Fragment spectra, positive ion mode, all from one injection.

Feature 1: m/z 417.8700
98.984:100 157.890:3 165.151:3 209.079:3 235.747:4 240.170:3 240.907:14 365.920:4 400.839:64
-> Likely inorganic or metal-containing ion. Retention 0.2 min.

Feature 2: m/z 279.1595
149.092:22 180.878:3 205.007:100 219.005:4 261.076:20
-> Tentative composition C16H23O4+. A better scan would help confirm this. Some main peaks are unassigned, so the spectrum may be mixed. Retention 0.3 min.

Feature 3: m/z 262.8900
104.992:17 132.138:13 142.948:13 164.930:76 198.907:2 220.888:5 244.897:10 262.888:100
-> Likely inorganic or metal-containing ion. Retention 0.4 min.

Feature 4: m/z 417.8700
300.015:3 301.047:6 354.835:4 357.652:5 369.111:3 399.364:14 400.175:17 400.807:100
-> Likely inorganic or metal-containing ion. A better scan would help confirm this. Retention 0.8 min.

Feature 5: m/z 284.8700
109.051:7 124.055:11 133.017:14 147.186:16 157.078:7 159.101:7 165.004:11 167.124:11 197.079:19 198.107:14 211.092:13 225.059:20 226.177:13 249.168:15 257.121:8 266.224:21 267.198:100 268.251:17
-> Likely inorganic or metal-containing ion. A better scan would help confirm this. Retention 0.8 min.

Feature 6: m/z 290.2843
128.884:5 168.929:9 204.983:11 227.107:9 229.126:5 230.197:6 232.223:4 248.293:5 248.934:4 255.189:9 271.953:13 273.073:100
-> Tentative composition C20H36N+. Some main peaks are unassigned, so the spectrum may be mixed. Retention 1.1 min.

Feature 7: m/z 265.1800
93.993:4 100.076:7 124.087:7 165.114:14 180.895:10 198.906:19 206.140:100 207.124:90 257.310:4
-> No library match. Formula: undetermined. Low-mass fragments fit 100.076 C5H10NO+. Retention 1.3 min.

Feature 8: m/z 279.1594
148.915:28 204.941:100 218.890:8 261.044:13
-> Tentative composition C16H23O4+. A better scan would help confirm this. Some main peaks are unassigned, so the spectrum may be mixed. Retention 1.4 min.

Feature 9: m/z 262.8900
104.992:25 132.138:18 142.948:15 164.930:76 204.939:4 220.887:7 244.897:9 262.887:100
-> Likely inorganic or metal-containing ion. Retention 1.5 min.

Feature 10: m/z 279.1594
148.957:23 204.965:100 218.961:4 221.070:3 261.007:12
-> Composition C16H23O4+; not identified further. A better scan would help confirm this. Some main peaks are unassigned, so the spectrum may be mixed. Retention 2.0 min.

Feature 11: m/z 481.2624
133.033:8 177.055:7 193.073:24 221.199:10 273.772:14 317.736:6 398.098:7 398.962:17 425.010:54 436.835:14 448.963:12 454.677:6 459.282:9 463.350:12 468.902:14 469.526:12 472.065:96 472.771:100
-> Tentative composition C20H42NaO11+. Another ion of the same compound would help confirm this. Retention 2.7 min.

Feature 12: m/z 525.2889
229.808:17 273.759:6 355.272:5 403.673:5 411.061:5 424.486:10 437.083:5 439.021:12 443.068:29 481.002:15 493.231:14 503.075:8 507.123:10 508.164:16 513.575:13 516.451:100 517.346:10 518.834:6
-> Tentative composition C22H46NaO12+. Another ion of the same compound would help confirm this. Retention 2.8 min.

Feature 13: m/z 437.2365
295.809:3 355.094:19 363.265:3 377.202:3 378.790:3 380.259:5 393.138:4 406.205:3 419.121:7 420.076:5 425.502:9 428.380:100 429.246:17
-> Composition C18H38NaO10+; not identified further. Another ion of the same compound would help confirm this. Some main peaks are unassigned, so the spectrum may be mixed. Retention 2.9 min.

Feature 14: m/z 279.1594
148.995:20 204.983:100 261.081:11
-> Composition C16H23O4+; not identified further. A better scan would help confirm this. Some main peaks are unassigned, so the spectrum may be mixed. Retention 3.0 min.

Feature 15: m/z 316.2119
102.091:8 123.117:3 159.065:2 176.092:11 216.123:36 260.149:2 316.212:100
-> [M+H]+ of C16H29NO5; best candidate, uncertain: COC(=O)CCC(=O)OCCN1C(C)(C)CC(O)CC1(C)C. Retention 3.1 min.
Peak assignments: 102.091 C5H12NO+; 123.117 C9H15+ (C7H15NO5 lost); 159.065 C7H11O4+ (C9H19NO lost); 176.092 C7H14NO4+ (C9H16O lost); 216.123 C10H18NO4+ (C6H12O lost); 260.149 C12H22NO5+ (C4H8 lost); 316.212 C16H30NO5+ precursor
Ranked candidates for C16H29NO5 [M+H]+: 64% COC(=O)CCC(=O)OCCN1C(C)(C)CC(O)CC1(C)C; 6% C=C(CC(=O)OC)OOCCN1C(C)(C)CC(O)CC1(C)C; 3% COC(=O)CCC(=O)OCCN1C(C)(C)CCC(O)C1(C)C; 27% not listed

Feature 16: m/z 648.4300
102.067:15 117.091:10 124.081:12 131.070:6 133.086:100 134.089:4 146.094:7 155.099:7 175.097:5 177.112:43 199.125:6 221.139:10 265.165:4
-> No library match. Formula: undetermined. Low-mass fragments fit 133.086 C6H13O3+, 131.070 C6H11O3+, 117.091 C6H13O2+. Possible markers: 133.086 (polyethylene glycol unit). Retention 3.3 min.

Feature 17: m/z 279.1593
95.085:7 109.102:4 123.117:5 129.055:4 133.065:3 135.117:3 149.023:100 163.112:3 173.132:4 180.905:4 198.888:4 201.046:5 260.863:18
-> Ion C16H23O4+, likely [M+H]+ of C16H22O4; structure open. Class: Benzene and substituted derivatives. Retention 3.4 min.
Peak assignments: 95.085 C7H11+ (C9H12O4 lost); 123.117 C9H15+ (C7H8O4 lost); 149.023 C8H5O3+ (C8H18O lost)
Ranked candidates for C16H22O4 [M+H]+: 30% Dibutyl phthalate, CCCCOC(=O)c1ccccc1C(=O)OCCCC; 11% MEHP, CCCCC(CC)COC(=O)c1ccccc1C(=O)O; 10% Diisobutyl phthalate, CC(C)COC(=O)c1ccccc1C(=O)OCC(C)C; 6% Octyl hydrogen phthalate, CCCCCCCCOC(=O)c1ccccc1C(=O)O; 43% not listed

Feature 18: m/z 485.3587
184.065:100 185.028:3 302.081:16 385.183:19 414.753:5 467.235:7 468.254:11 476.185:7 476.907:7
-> Composition C26H49N2O6+; not identified further. A better scan would help confirm this. Some main peaks are unassigned, so the spectrum may be mixed. Retention 3.6 min.

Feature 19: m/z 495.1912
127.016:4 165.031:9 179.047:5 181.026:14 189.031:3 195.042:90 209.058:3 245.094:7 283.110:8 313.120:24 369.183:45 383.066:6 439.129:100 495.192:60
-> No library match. Formula candidates: C21H37O9P2+ (score 0.77, explains 100%). If right, neutral C21H36O9P2, [M+H]+. Under C21H37O9P2+: main product ions: 439.129 C17H29O9P2+, 383.066 C13H21O9P2+, 369.183 C19H30O5P+, 313.120 C15H22O5P+, 283.110 C14H20O4P+, 245.094 C11H18O4P+, 195.042 C6H12O5P+, 181.026 C5H10O5P+, 179.047 C6H12O4P+, 165.031 C5H10O4P+, 127.016 C2H8O4P+. Precursor loses C4H8 to 439.129. Retention 3.7 min.

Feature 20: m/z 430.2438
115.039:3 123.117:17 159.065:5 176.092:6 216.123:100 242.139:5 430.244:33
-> [M+H]+ of C21H35NO8, probably COC(=O)CCC(=O)OCCN1C(C)(C)CC(OC(=O)CCC(=O)OC)CC1(C)C. Class: Carboxylic acids and derivatives. Retention 3.9 min.
Peak assignments: 123.117 C9H15+; 159.065 C7H11O4+ from *CCOC(=O)CCC(=O)OC; 176.092 C7H14NO4+; 216.123 C10H18NO4+; 242.139 C12H20NO4+ (C9H16O4 lost); 430.244 C21H36NO8+ precursor
Ranked candidates for C21H35NO8 [M+H]+: 76% COC(=O)CCC(=O)OCCN1C(C)(C)CC(OC(=O)CCC(=O)OC)CC1(C)C; 24% not listed

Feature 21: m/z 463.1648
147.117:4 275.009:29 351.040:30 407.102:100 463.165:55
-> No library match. Formula candidates: C21H27N4O6S+ (score 0.31, explains 100%). Precursor loses C4H8 to 407.102. Retention 4.1 min.

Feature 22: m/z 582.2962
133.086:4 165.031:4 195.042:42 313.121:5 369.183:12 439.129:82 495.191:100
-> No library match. Formula candidates: C35H40N3O5+ (score 0.13, explains 95%). Retention 4.3 min.

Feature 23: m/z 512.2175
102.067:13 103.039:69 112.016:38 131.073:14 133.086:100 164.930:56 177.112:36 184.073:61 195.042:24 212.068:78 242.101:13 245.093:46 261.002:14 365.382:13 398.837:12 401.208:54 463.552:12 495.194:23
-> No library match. Formula: undetermined. Low-mass fragments fit 133.086 C6H13O3+, 103.039 C4H7O3+. Possible markers: 133.086 (polyethylene glycol unit). Retention 4.3 min.

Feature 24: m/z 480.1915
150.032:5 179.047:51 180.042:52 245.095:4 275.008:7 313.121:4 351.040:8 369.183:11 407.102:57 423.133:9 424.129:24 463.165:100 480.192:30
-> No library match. Formula candidates: C20H36NO8P2+ (score 0.17, explains 93%); C24H31N3NaO4S+ (score 0.10, explains 93%). Precursor loses NH3 to 463.165, C4H8 to 424.129. Retention 4.3 min.

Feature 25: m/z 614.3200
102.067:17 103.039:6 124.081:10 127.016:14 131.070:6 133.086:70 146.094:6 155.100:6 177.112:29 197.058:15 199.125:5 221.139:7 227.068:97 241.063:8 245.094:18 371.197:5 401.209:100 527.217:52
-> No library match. Formula: undetermined. Low-mass fragments fit 133.086 C6H13O3+, 131.070 C6H11O3+, 103.039 C4H7O3+. Possible markers: 133.086 (polyethylene glycol unit). Retention 4.4 min.

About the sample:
Species: Homo sapiens
Mass spectrometer: LTQ Velos ETD
Sample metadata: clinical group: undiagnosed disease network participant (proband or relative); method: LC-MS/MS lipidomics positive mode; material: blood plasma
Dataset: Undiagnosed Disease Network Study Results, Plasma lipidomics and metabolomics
